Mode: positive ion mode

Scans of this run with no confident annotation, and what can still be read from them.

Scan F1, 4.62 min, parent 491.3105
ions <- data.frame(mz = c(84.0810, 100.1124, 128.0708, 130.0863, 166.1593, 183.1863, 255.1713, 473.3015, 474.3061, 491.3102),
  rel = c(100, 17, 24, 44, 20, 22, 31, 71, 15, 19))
Losses from the precursor: H2O to 473.3015. Main product ions: 473.3015 C27H41N2O5+, 130.0863 C6H12NO2+, 84.0810 C5H10N+. Tentative composition C27H43N2O6+.

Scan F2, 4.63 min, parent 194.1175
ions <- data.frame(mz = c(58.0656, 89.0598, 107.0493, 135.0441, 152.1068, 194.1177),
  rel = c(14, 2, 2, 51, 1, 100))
Losses from the precursor: C3H9N to 135.0441. Assigned ions: 135.0441 C8H7O2+, 58.0656 C3H8N+. [M]+ of C11H16NO2; best candidate, uncertain: (4-carboxyphenyl)methyl-trimethylazanium, C[N+](C)(C)Cc1ccc(C(=O)O)cc1.
Chance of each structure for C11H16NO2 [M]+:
- 0.58 (4-carboxyphenyl)methyl-trimethylazanium, C[N+](C)(C)Cc1ccc(C(=O)O)cc1
- 0.06 (3-carboxyphenyl)methyl-trimethylazanium, C[N+](C)(C)Cc1cccc(C(=O)O)c1
- 0.36 other

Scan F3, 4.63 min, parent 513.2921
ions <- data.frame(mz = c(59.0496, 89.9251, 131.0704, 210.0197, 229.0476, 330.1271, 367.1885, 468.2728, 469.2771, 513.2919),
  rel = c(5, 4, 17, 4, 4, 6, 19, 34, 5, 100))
Losses from the precursor: CH3NO to 468.2728. Tentative composition C27H42N2NaO6+. This ion alone may not settle the call.

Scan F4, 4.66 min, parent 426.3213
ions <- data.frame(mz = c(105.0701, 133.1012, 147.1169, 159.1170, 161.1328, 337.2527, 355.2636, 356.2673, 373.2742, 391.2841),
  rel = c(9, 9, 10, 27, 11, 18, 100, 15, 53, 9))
[M+NH4]+ of C24H40O5, probably Muricholic acid, CC(CCC(=O)O)C1CCC2C3C(O)C(O)C4CC(O)CCC4(C)C3CCC12C. Class: Steroids and steroid derivatives.
Chance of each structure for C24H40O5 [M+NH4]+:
- 0.73 Muricholic acid, CC(CCC(=O)O)C1CCC2C3C(O)C(O)C4CC(O)CCC4(C)C3CCC12C
- 0.05 CC(CCC(=O)O)C1CCC2C3C(O)CC4CC(O)CCC4(C)C3C(O)CC12C
- 0.22 other

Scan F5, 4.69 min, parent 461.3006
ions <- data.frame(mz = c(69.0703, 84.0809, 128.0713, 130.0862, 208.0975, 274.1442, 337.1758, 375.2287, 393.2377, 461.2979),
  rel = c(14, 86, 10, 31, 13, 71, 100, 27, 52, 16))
Losses from the precursor: C5H8 to 393.2377. Fragments: 393.2377 C21H33N2O5+, 337.1758 C17H25N2O5+, 274.1442 C16H20NO3+, 84.0809 C5H10N+. Ion C26H41N2O5+, likely [M+H]+ of C26H40N2O5; structure open.

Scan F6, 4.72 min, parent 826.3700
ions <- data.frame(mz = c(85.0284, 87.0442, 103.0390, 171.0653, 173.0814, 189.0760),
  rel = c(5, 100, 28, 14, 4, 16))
By mass alone: 103.0390 C4H7O3+, 87.0442 C4H7O2+. No formula scored well. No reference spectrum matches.

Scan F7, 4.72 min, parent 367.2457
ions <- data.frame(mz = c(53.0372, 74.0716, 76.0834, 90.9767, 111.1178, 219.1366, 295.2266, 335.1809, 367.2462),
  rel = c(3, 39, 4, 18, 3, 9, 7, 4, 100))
Tentative composition C19H36NaO5+. This scan alone may not settle the call.

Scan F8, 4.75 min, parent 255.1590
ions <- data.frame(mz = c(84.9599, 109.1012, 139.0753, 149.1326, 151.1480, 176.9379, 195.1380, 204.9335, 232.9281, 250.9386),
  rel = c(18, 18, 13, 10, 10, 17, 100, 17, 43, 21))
Losses from the precursor: C2H4O2 to 195.1380, C6H10O4 to 109.1012. Assigned ions: 195.1380 C12H19O2+, 139.0753 C8H11O2+, 109.1012 C8H13+. Ion C14H23O4+, likely [M+H]+ of C14H22O4; structure open.
